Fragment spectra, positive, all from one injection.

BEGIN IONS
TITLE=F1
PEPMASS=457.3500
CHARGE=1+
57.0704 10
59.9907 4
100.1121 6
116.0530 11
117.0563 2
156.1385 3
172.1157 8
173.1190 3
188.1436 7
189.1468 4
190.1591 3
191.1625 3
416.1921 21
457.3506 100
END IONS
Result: By mass alone: 156.1385 C9H18NO+, 100.1121 C6H14N+, 57.0704 C4H9+. RT 344 s.

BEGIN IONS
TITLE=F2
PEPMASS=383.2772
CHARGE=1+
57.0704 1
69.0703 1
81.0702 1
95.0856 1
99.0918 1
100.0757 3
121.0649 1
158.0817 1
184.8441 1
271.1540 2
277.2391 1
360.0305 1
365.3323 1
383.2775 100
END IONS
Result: By mass alone: 158.0817 C7H12NO3+, 121.0649 C8H9O+, 99.0918 C5H11N2+, 95.0856 C7H11+, 81.0702 C6H9+, 69.0703 C5H9+, 57.0704 C4H9+. RT 345 s.

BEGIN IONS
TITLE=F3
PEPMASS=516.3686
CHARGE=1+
100.1122 17 C6H14N+
110.0602 5 C6H8NO+
121.0648 4 C8H9O+
128.1435 4 C8H18N+
177.1277 5 C12H17O+
180.1385 14 C11H18NO+
189.1276 4 C13H17O+
191.1431 5 C13H19O+
206.1542 4 C13H20NO+
316.2275 4 C20H30NO2+
348.2539 30 C21H34NO3+ (loss of C10H16O2)
488.3738 6 C30H50NO4+ (loss of CO)
488.3927 6
516.3687 100 C31H50NO5+ precursor
END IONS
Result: Ion formula probably C31H50NO5+. A better scan would help confirm this. Estimated probability 0.76. RT 346 s.

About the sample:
Sample origin: Methylobacter tundripaludum
Acquired on: Q-Exactive
Preparation in this study: Q-Exactive LC-MS/MS with collision energy 15 or stepped; HPLC fractions of extract re-analysed.
Method: stepped collision energy
Title: Methylobacter Natural Product Discovery
Accession: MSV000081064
